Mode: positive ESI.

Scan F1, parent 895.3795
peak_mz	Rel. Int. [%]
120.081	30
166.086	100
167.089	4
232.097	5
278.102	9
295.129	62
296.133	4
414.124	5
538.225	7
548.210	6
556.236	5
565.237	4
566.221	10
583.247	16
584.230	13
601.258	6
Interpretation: Low-mass fragments fit 166.086 C9H12NO2+, 120.081 C8H10N+. Commonly read as 120.081 (phenylalanine immonium), though other structures fit. Elutes at 1.6 min.

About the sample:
Mass spectrometer: Q Exactive
Method: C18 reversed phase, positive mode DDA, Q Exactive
Run type: pooled QC
Data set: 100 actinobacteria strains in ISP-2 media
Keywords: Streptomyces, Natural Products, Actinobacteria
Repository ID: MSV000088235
